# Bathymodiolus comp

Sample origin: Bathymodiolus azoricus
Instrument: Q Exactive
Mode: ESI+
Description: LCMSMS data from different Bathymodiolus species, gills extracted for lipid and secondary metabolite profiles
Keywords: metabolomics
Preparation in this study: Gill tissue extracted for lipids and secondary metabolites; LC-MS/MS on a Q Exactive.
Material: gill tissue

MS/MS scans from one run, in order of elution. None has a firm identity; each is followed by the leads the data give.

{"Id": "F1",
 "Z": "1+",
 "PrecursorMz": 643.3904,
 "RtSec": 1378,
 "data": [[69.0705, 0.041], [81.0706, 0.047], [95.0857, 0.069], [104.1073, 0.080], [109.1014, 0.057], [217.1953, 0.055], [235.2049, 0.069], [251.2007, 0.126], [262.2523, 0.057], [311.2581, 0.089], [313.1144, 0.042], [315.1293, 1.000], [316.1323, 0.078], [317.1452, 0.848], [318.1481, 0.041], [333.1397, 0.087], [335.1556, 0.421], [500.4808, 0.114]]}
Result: Low-mass fragments fit 109.1014 C8H13+, 104.1073 C5H14NO+, 95.0857 C7H11+.

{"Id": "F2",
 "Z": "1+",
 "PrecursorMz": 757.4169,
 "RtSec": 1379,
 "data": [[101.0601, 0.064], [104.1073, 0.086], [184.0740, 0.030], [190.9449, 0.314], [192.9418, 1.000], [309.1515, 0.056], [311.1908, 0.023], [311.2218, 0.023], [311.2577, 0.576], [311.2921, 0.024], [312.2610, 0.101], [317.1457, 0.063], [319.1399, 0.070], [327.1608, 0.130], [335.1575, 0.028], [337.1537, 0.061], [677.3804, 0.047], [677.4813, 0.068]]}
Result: Low-mass fragments fit 104.1073 C5H14NO+, 101.0601 C5H9O2+.

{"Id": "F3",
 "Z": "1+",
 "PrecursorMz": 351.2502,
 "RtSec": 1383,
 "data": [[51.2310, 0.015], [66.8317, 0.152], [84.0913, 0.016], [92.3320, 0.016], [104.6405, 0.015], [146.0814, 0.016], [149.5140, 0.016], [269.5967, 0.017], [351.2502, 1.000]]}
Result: Ion formula C19H36NaO4+; adduct and structure open. This ion alone may not settle the call.

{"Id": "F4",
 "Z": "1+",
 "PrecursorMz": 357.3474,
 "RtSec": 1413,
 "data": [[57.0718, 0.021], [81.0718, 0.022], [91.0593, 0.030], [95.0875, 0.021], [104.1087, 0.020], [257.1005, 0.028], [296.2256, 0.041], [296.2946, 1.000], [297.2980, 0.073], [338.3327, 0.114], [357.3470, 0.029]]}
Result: Candidate ion formulas, none certain: C21H45N2O2+ (score 0.21, explains 31%).

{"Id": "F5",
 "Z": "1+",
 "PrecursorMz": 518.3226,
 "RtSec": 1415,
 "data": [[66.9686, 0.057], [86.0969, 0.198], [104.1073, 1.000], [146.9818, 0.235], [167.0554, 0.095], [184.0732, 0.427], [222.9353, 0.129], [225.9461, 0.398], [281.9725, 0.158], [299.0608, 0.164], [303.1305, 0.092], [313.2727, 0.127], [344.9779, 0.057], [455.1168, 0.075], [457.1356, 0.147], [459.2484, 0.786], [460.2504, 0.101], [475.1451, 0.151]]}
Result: Probably LPC 16:0, C24H50NO7P, as [M+Na]+. Estimated probability 0.84.
Peak formulas, by exact mass: m/z 459.2484 C21H41NaO7P+ loss of C3H9N | m/z 146.9818 C2H5NaO4P+ | m/z 104.1073 C5H14NO+ | m/z 86.0969 C5H12N+

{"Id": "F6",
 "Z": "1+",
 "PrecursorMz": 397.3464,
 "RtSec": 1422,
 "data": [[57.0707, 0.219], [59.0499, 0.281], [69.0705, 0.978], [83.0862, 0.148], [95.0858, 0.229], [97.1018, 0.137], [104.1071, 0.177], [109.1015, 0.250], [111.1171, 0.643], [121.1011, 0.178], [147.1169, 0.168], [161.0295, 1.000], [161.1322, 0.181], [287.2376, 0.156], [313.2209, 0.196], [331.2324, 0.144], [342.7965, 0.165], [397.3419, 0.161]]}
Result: Ion formula C28H45O+; adduct and structure open. Estimated probability 1.00.
Peak formulas, by exact mass: m/z 287.2376 C20H31O+ | m/z 161.1322 C12H17+ | m/z 147.1169 C11H15+ | m/z 121.1011 C9H13+ | m/z 111.1171 C8H15+ | m/z 109.1015 C8H13+ | m/z 97.1018 C7H13+ | m/z 95.0858 C7H11+ | m/z 83.0862 C6H11+ | m/z 69.0705 C5H9+ | m/z 59.0499 C3H7O+ | m/z 57.0707 C4H9+

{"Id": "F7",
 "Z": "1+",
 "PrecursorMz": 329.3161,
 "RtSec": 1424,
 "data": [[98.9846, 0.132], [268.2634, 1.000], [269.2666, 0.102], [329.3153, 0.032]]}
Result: Tentatively N,N-dimethyl-3-(tetradecanoylamino)propan-1-amine oxide, CCCCCCCCCCCCCC(=O)NCCC[N+](C)(C)[O-] or a related isomer (C19H40N2O2, [M+H]+). Estimated probability 0.57.
Peak formulas, by exact mass: m/z 329.3153 C19H41N2O2+ precursor | m/z 268.2634 C17H34NO+ loss of C2H7NO
Structure candidates for C19H40N2O2 [M+H]+, most likely first: N,N-dimethyl-3-(tetradecanoylamino)propan-1-amine oxide, CCCCCCCCCCCCCC(=O)NCCC[N+](C)(C)[O-] 57% | other 43%

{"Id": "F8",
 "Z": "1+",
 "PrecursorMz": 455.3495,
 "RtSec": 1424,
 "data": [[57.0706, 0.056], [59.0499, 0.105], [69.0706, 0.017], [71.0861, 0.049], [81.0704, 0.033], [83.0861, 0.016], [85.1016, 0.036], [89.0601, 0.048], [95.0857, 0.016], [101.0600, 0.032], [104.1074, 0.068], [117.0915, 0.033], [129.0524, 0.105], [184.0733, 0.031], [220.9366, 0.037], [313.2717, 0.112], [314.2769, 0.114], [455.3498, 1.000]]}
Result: Low-mass fragments fit 117.0915 C6H13O2+, 104.1074 C5H14NO+, 101.0600 C5H9O2+, 95.0857 C7H11+, 89.0601 C4H9O2+, 85.1016 C6H13+, 83.0861 C6H11+, 81.0704 C6H9+, 71.0861 C5H11+, 69.0706 C5H9+.

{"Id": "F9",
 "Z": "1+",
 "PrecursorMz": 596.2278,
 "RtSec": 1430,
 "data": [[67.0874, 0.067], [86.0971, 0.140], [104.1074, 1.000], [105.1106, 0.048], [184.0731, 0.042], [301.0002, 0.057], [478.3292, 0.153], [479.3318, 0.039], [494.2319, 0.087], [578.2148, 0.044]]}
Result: Low-mass fragments fit 104.1074 C5H14NO+, 86.0971 C5H12N+.

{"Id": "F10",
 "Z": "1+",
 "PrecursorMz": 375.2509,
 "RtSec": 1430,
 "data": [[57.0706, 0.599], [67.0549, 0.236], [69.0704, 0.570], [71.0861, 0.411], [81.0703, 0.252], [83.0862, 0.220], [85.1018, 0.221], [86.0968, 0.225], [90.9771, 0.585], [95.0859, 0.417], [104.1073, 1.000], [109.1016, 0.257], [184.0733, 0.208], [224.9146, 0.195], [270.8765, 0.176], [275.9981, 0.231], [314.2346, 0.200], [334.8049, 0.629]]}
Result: Low-mass fragments fit 109.1016 C8H13+, 104.1073 C5H14NO+, 95.0859 C7H11+, 86.0968 C5H12N+, 85.1018 C6H13+, 83.0862 C6H11+, 81.0703 C6H9+, 71.0861 C5H11+, 69.0704 C5H9+, 67.0549 C5H7+, 57.0706 C4H9+.

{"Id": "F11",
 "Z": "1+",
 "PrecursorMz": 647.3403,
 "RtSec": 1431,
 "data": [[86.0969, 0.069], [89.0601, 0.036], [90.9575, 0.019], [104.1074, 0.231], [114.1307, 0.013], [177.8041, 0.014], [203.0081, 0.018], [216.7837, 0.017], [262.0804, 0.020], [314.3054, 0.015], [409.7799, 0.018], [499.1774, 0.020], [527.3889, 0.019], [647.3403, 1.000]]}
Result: Low-mass fragments fit 104.1074 C5H14NO+, 89.0601 C4H9O2+, 86.0969 C5H12N+.

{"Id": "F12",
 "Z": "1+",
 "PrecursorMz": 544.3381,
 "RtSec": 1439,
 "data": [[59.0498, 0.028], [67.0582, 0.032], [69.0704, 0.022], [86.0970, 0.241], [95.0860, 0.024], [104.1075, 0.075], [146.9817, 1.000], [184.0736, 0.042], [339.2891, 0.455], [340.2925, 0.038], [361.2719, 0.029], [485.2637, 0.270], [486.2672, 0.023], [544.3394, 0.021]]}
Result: Probably LPC 18:1, C26H52NO7P, as [M+Na]+. Estimated probability 0.89.
Peak formulas, by exact mass: m/z 544.3394 C26H52NNaO7P+ precursor | m/z 485.2637 C23H43NaO7P+ loss of C3H9N | m/z 146.9817 C2H5NaO4P+ | m/z 104.1075 C5H14NO+ | m/z 86.0970 C5H12N+

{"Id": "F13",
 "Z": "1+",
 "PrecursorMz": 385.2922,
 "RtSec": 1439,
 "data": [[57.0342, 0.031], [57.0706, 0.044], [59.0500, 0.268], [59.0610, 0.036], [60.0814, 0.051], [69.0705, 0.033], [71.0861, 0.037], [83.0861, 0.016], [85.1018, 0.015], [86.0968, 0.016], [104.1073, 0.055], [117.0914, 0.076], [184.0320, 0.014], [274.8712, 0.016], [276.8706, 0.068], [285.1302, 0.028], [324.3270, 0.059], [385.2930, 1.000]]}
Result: Low-mass fragments fit 117.0914 C6H13O2+, 104.1073 C5H14NO+, 86.0968 C5H12N+, 85.1018 C6H13+, 83.0861 C6H11+, 71.0861 C5H11+, 69.0705 C5H9+, 60.0814 C3H10N+, 59.0610 C2H7N2+, 57.0706 C4H9+, 57.0342 C3H5O+.

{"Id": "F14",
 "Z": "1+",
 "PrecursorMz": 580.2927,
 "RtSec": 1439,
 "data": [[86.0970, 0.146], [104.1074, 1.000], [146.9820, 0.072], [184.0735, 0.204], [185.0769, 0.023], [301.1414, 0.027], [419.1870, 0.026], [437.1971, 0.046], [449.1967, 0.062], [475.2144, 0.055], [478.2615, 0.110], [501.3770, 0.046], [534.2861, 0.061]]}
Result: Low-mass fragments fit 104.1074 C5H14NO+, 86.0970 C5H12N+.

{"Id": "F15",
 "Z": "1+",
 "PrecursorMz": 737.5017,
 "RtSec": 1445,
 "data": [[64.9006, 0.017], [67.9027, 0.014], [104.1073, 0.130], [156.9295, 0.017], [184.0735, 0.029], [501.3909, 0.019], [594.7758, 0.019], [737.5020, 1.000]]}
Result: Best ion formula, uncertain: C36H74NaO13+. This ion alone may not settle the call.

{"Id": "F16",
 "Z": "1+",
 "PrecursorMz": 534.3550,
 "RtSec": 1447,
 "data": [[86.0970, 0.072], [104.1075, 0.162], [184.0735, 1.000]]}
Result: C27H53NO7P+; most likely C27H52NO7P as [M+H]+. No structure assigned. Estimated probability 0.96.
Peak formulas, by exact mass: m/z 184.0735 C5H15NO4P+ | m/z 104.1075 C5H14NO+ | m/z 86.0970 C5H12N+

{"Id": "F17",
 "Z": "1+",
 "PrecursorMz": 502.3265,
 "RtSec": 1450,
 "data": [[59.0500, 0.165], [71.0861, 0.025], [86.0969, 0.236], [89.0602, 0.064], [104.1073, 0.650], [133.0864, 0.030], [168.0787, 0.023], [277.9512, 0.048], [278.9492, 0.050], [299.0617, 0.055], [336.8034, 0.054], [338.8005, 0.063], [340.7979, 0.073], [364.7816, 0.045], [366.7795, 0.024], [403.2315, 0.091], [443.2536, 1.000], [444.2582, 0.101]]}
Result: C24H50NNaO6P+; most likely C24H50NO6P as [M+Na]+. No structure assigned. Likely class: Glycerophospholipids. Estimated probability 0.94.
Peak formulas, by exact mass: m/z 443.2536 C21H41NaO6P+ loss of C3H9N | m/z 104.1073 C5H14NO+ | m/z 86.0969 C5H12N+ | m/z 59.0500 C3H7O+

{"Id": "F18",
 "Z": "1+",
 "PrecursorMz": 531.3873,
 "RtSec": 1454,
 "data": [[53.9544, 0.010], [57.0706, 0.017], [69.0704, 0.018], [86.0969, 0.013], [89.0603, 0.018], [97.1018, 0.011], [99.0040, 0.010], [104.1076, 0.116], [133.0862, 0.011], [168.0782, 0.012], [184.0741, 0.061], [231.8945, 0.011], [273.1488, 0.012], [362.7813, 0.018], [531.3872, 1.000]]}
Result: Low-mass fragments fit 133.0862 C6H13O3+, 104.1076 C5H14NO+, 97.1018 C7H13+, 89.0603 C4H9O2+, 86.0969 C5H12N+, 69.0704 C5H9+, 57.0706 C4H9+.

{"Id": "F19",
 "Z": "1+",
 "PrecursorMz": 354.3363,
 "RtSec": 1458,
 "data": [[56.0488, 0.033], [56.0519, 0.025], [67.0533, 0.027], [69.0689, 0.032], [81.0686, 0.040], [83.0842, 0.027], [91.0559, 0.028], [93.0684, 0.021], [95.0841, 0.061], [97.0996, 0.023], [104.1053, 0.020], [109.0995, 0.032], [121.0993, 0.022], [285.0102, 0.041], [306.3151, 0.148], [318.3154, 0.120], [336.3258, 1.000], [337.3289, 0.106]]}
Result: Tentatively the lipid SPB 22:2;O2 (C22H43NO2, [M+H]+). A better scan would help confirm this. Estimated probability 0.51.
Peak formulas, by exact mass: m/z 336.3258 C22H42NO+ loss of H2O | m/z 318.3154 C22H40N+ loss of 2 H2O

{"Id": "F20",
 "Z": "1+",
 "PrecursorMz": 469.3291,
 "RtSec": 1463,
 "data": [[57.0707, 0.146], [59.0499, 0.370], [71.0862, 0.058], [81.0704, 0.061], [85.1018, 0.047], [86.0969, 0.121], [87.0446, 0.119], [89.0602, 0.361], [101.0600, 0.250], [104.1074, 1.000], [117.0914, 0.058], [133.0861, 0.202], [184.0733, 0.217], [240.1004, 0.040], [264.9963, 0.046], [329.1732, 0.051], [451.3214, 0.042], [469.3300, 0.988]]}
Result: Low-mass fragments fit 133.0861 C6H13O3+, 117.0914 C6H13O2+, 104.1074 C5H14NO+, 101.0600 C5H9O2+, 89.0602 C4H9O2+, 87.0446 C4H7O2+, 86.0969 C5H12N+, 81.0704 C6H9+, 71.0862 C5H11+.

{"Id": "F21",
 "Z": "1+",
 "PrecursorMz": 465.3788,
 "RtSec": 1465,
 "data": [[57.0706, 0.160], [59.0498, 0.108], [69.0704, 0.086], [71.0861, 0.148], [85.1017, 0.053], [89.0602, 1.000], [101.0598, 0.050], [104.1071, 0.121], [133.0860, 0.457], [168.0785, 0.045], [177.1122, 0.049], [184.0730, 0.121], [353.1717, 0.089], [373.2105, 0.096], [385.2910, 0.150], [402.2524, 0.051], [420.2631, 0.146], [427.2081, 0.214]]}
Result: C25H53O7+; most likely C25H52O7 as [M+H]+. No structure assigned. Estimated probability 0.84.
Peak formulas, by exact mass: m/z 101.0598 C5H9O2+ | m/z 85.1017 C6H13+ | m/z 71.0861 C5H11+ | m/z 69.0704 C5H9+ | m/z 59.0498 C3H7O+ | m/z 57.0706 C4H9+
Structure candidates for C25H52O7 [M+H]+, most likely first: CCCCCCCCCCCCCOCCOCCOCCOCCOCCOCCO 34% | CCCCCCCCCCCCOCC(C)OCCOCCOCCOCCOCCO (in silico) 3% | CCCCCCCCCCCCOCCCOCCOCCOCCOCCOCCO (in silico) 3% | other 60%

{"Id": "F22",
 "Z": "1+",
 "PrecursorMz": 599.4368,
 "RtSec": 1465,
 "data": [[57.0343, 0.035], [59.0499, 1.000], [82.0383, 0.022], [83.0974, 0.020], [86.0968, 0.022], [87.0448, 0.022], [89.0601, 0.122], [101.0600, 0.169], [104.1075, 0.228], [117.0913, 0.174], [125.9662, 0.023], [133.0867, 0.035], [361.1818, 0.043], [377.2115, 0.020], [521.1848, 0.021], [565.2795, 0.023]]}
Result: Tentatively CC(O)COC(C)COC(C)COC(C)COC(C)COCC(C)OCC(C)OCC(C)OCC(C)OCC(C)O or a related isomer (C30H62O11, [M+H]+). Estimated probability 0.51.
Peak formulas, by exact mass: m/z 117.0913 C6H13O2+ | m/z 101.0600 C5H9O2+ | m/z 89.0601 C4H9O2+ | m/z 59.0499 C3H7O+
Structure candidates for C30H62O11 [M+H]+, most likely first: PPG (10), CC(O)COC(C)COC(C)COC(C)COC(C)COC(C)COC(C)COC(C)COC(C)COC(C)CO 30% | CC(O)COC(C)COC(C)COC(C)COC(C)COCC(C)OCC(C)OCC(C)OCC(C)OCC(C)O 9% | other 61%

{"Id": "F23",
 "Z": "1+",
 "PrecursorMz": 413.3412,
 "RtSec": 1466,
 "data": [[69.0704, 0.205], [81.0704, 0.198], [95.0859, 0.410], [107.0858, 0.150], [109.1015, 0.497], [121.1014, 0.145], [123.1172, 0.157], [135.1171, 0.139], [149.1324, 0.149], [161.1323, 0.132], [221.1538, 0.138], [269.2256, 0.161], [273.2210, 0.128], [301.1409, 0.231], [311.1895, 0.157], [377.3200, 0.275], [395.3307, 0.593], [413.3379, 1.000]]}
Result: Candidate ion formulas, none certain: C28H45O2+ (score 0.96, explains 77%). Assuming C28H45O2+: fragment formulas: 395.3307 C28H43O+, 377.3200 C28H41+, 221.1538 C14H21O2+, 161.1323 C12H17+, 149.1324 C11H17+, 135.1171 C10H15+, 123.1172 C9H15+, 121.1014 C9H13+, 109.1015 C8H13+, 107.0858 C8H11+, 95.0859 C7H11+, 81.0704 C6H9+, 69.0704 C5H9+.

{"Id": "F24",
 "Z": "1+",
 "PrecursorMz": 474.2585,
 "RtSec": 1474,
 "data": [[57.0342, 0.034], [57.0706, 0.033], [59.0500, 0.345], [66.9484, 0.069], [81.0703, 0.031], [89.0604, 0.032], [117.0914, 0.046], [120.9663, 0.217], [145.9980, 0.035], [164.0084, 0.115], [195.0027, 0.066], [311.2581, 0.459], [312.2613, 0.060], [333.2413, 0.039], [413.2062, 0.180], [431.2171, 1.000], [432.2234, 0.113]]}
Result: Tentatively the lipid LPE 16:1 (C21H42NO7P, [M+Na]+). Estimated probability 0.51.
Peak formulas, by exact mass: m/z 431.2171 C19H37NaO7P+ loss of C2H5N | m/z 413.2062 C19H35NaO6P+ loss of C2H7NO | m/z 311.2581 C19H35O3+ | m/z 195.0027 C3H9NaO6P+ | m/z 164.0084 C2H8NNaO4P+ | m/z 117.0914 C6H13O2+ | m/z 59.0500 C3H7O+

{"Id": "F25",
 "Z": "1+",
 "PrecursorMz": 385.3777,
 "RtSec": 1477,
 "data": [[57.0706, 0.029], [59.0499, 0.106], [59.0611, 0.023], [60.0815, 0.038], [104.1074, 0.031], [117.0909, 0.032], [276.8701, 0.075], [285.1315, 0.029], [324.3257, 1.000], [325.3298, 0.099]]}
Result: Best ion formula, uncertain: C23H49N2O2+.
